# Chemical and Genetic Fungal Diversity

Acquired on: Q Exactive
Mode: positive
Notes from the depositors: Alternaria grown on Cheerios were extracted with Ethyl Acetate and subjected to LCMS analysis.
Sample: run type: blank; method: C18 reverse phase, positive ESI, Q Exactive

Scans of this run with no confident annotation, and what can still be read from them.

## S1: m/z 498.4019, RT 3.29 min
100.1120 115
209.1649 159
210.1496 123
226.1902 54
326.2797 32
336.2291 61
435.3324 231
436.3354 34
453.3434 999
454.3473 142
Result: Mass differences fit C2H7N to 453.3434. Small ions: 100.1120 C6H14N+.

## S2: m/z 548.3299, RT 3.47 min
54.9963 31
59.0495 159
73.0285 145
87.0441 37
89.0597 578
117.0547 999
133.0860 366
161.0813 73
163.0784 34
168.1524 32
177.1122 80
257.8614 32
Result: Likely COC(=O)COCCOCCOCCOCCOCCOCCOCCOCCOCCOCCO (C23H46O13, [M+NH4]+). Class: Carboxylic acids and derivatives. (p = 0.72).
Ranked candidates for C23H46O13 [M+NH4]+: COC(=O)COCCOCCOCCOCCOCCOCCOCCOCCOCCOCCO, p=72% | O=C(O)CCOCCOCCOCCOCCOCCOCCOCCOCCOCCOCCO, p=4% | something else, p=24%
Fragment ions: 59.0495 C3H7O+ | 73.0285 C3H5O2+ | 89.0597 C4H9O2+ from *CCOCCO | 117.0547 C5H9O3+ | 133.0860 C6H13O3+ from *CCOCCOCCO | 161.0813 C7H13O4+ | 177.1122 C8H17O4+ from *CCOCCOCCOCCO

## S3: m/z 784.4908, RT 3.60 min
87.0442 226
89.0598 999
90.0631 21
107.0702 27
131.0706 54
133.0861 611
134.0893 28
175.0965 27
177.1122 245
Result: Likely HO-PEG17-OH, OCCOCCOCCOCCOCCOCCOCCOCCOCCOCCOCCOCCOCCOCCOCCOCCOCCO (C34H70O18, [M+NH4]+). Class: Organooxygen compounds. (p = 0.87).
Ranked candidates for C34H70O18 [M+NH4]+: HO-PEG17-OH, OCCOCCOCCOCCOCCOCCOCCOCCOCCOCCOCCOCCOCCOCCOCCOCCOCCO, p=87% | something else, p=13%
Fragment ions: 87.0442 C4H7O2+ | 89.0598 C4H9O2+ from *CCOCCO | 131.0706 C6H11O3+ | 133.0861 C6H13O3+ from *CCOCCOCCO | 177.1122 C8H17O4+ from *CCOCCOCCOCCO

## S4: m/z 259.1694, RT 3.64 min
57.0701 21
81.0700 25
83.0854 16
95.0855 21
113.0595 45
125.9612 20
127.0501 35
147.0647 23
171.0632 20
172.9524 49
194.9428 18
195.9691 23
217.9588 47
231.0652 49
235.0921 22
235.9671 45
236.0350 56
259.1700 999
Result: Tentative composition C17H23O2+. Possibly formed in the source.

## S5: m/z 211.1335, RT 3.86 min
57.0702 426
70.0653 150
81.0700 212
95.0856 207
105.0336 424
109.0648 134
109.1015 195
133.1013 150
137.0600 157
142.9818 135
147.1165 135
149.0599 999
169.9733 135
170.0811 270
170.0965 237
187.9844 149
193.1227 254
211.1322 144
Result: Mass differences fit H2O to 193.1227, CH2O2 + H2O to 147.1165. Small ions: 147.1165 C11H15+, 137.0600 C8H9O2+, 133.1013 C10H13+, 109.1015 C8H13+, 109.0648 C7H9O+, 95.0856 C7H11+, 81.0700 C6H9+, 57.0702 C4H9+.

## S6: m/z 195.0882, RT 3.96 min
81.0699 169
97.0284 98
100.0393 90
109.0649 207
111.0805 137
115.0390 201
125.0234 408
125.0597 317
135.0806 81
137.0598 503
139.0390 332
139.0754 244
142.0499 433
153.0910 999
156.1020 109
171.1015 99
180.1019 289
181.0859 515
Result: Small ions: 156.1020 C8H14NO2+, 142.0499 C6H8NO3+, 139.0390 C7H7O3+, 135.0806 C9H11O+, 125.0597 C7H9O2+, 125.0234 C6H5O3+, 100.0393 C4H6NO2+.

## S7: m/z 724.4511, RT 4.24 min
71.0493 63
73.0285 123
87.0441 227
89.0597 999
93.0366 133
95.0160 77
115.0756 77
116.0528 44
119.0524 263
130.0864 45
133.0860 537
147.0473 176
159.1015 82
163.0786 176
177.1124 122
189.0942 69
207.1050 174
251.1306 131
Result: Small ions: 159.1015 C8H15O3+, 133.0860 C6H13O3+, 115.0756 C6H11O2+, 89.0597 C4H9O2+, 87.0441 C4H7O2+, 73.0285 C3H5O2+, 71.0493 C4H7O+.

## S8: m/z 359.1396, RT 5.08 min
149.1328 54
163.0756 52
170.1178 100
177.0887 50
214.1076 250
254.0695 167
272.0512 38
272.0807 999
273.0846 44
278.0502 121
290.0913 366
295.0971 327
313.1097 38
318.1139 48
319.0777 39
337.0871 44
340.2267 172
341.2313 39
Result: Small ions: 170.1178 C9H16NO2+, 149.1328 C11H17+.
